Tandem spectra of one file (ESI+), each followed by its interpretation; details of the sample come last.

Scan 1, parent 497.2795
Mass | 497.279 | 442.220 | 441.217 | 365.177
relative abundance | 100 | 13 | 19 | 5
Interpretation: Neutral losses: C4H8 to 441.217. Tentatively bis(2,4-ditert-butylphenyl) hydrogen phosphate, CC(C)(C)c1ccc(OP(=O)(O)Oc2ccc(C(C)(C)C)cc2C(C)(C)C)c(C(C)(C)C)c1 (C28H43O4P, [M+Na]+). Class: Organic phosphoric acids and derivatives. This ion alone may not settle the call. Estimated probability 0.54. Observed at 8.2 min.

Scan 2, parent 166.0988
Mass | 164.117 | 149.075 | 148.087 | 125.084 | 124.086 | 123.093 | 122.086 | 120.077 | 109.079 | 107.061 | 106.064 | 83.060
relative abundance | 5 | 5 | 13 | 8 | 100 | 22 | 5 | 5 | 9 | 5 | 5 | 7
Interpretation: Neutral losses: H2O to 148.087, HNCO to 123.093. C8H12N3O+; most likely C8H11N3O as [M+H]+. No structure assigned. Estimated probability 0.88. Observed at 13.1 min.

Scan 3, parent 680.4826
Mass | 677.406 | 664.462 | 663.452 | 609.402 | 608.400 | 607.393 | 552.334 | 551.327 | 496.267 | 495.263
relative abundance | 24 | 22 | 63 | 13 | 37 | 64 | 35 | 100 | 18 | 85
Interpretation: Likely Tris(2,4-di-tert-butylphenyl)phosphate, CC(C)(C)c1ccc(OP(=O)(Oc2ccc(C(C)(C)C)cc2C(C)(C)C)Oc2ccc(C(C)(C)C)cc2C(C)(C)C)c(C(C)(C)C)c1 (C42H63O4P, [M+NH4]+). Class: Organic phosphoric acids and derivatives. Estimated probability 0.80. Observed at 11.8 min.
Ranked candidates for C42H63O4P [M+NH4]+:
Tris(2,4-di-tert-butylphenyl)phosphate, CC(C)(C)c1ccc(OP(=O)(Oc2ccc(C(C)(C)C)cc2C(C)(C)C)Oc2ccc(C(C)(C)C)cc2C(C)(C)C)c(C(C)(C)C)c1: 0.80
none of these: 0.20

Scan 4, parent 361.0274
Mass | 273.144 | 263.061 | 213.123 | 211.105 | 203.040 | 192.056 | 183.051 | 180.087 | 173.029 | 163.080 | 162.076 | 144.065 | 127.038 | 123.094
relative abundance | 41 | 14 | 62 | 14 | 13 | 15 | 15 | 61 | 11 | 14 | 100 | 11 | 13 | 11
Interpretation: Reads as inorganic or metal-containing ion. A better scan would help confirm this. Estimated probability 0.55. Observed at 0.2 min.

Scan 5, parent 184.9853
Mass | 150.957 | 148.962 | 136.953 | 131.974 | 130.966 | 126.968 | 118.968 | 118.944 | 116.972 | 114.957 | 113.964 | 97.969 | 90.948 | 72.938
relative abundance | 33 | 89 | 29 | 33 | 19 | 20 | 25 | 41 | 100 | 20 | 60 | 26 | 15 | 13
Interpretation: Reads as inorganic or metal-containing ion. Estimated probability 0.80. Observed at 13.3 min.

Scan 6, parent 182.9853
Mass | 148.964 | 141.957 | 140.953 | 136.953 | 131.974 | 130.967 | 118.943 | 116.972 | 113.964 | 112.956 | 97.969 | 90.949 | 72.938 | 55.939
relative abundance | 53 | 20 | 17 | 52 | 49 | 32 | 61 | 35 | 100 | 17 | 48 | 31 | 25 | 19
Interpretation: Reads as inorganic or metal-containing ion. Estimated probability 0.80. Observed at 13.3 min.

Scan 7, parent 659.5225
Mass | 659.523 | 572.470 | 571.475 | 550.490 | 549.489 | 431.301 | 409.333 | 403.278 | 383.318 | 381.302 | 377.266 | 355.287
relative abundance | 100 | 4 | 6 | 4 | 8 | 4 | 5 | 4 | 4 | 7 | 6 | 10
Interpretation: Ion formula C39H72NaO6+; adduct and structure open. Class: Glycerolipids. Estimated probability 1.00. Observed at 10.6 min.

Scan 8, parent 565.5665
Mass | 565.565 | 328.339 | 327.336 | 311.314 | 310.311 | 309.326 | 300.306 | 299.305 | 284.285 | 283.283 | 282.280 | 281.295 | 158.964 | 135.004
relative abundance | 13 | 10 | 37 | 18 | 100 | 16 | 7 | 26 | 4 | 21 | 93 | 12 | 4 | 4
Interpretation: Tentatively N-[2-(hexadecanoylamino)ethyl]octadecanamide, CCCCCCCCCCCCCCCCCC(=O)NCCNC(=O)CCCCCCCCCCCCCCC or a related isomer (C36H72N2O2, [M+H]+). Class: Fatty Acyls. Estimated probability 0.63. Observed at 13.0 min.
Ranked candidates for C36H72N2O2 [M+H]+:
N-[2-(hexadecanoylamino)ethyl]octadecanamide, CCCCCCCCCCCCCCCCCC(=O)NCCNC(=O)CCCCCCCCCCCCCCC: 0.63
none of these: 0.37

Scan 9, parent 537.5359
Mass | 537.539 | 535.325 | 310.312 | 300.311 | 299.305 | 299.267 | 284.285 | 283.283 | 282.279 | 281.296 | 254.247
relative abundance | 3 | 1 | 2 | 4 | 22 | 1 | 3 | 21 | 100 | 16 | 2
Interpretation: Tentatively N-[2-(hexadecanoylamino)ethyl]hexadecanamide, CCCCCCCCCCCCCCCC(=O)NCCNC(=O)CCCCCCCCCCCCCCC or a related isomer (C34H68N2O2, [M+H]+). Class: Fatty Acyls. Estimated probability 0.68. Observed at 12.0 min.
Ranked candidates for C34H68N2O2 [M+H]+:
N-[2-(hexadecanoylamino)ethyl]hexadecanamide, CCCCCCCCCCCCCCCC(=O)NCCNC(=O)CCCCCCCCCCCCCCC: 0.68
none of these: 0.32

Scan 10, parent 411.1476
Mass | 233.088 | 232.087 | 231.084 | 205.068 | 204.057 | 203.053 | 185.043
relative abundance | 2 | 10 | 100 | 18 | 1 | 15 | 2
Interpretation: Neutral losses: C6H12O6 to 231.084. Tentative formulas, best first: C20H27O7S+ (95% of fragment height); C21H23N4O3S+ (100% of fragment height). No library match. Observed at 0.5 min.

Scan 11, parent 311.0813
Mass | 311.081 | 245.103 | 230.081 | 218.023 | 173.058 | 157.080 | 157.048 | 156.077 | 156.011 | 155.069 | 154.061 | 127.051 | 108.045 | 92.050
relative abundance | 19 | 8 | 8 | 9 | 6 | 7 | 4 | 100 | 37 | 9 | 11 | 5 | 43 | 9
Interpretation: Likely Sulfadimethoxine, COc1cc(NS(=O)(=O)c2ccc(N)cc2)nc(OC)n1 (C12H14N4O4S, [M+H]+). Class: Benzene and substituted derivatives. Estimated probability 0.79. Observed at 4.4 min.
Ranked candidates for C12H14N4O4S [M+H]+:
Sulfadimethoxine, COc1cc(NS(=O)(=O)c2ccc(N)cc2)nc(OC)n1: 0.79
sulphamoprine, COc1cc(OC)nc(NS(=O)(=O)c2ccc(N)cc2)n1: 0.09
Sulfadoxine, COc1ncnc(NS(=O)(=O)c2ccc(N)cc2)c1OC: 0.05
none of these: 0.07

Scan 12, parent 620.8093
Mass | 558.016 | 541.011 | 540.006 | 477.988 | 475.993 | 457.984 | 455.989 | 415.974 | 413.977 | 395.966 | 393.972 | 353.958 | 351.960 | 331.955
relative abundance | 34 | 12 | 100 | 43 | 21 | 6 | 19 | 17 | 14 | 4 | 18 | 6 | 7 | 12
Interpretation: Reads as inorganic or metal-containing ion. Estimated probability 0.80. Observed at 3.4 min.

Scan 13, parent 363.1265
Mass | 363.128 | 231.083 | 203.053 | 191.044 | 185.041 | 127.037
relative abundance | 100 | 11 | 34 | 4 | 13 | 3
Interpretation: Neutral losses: C5H8O4 to 231.083. Ion formula probably C13H24NaO10+. Class: Organooxygen compounds. Estimated probability 0.86. Observed at 0.5 min.
Ranked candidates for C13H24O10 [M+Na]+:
COC1OC(C)C(O)C(O)C1OC1OC(CO)C(O)C(O)C1O: 0.22
COC1OC(C)C(OC2OC(CO)C(O)C(O)C2O)C(O)C1O: 0.11
CC1C(O)C(CO)OC(OC2C(O)C(O)OC(CO)C2O)C1O: 0.06
COC1OC(C)C(O)C(OC2OC(CO)C(O)C(O)C2O)C1O (in silico): 0.03
none of these: 0.58

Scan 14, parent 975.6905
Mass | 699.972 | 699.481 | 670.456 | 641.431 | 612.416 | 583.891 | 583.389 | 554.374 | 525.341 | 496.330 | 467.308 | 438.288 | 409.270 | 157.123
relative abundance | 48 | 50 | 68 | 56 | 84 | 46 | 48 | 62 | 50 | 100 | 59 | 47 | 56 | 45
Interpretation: Small ions: 157.123 C9H17O2+. No formula scored well. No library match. Observed at 11.4 min.

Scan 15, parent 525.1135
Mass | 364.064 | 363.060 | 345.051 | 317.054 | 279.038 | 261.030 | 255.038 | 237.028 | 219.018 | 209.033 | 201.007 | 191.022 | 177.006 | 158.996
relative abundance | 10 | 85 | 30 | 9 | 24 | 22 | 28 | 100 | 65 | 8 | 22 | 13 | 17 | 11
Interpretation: Neutral losses: C6H10O5 to 363.060, C6H12O6 to 345.051, C12H20O10 to 201.007. No formula scored well. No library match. Observed at 0.7 min.

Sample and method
Source given for the study: food metagenome
MS platform: maXis
Material: Newtons Folly cider
Method: dilution 1x
Title: GFOP - subsets - Qemistree
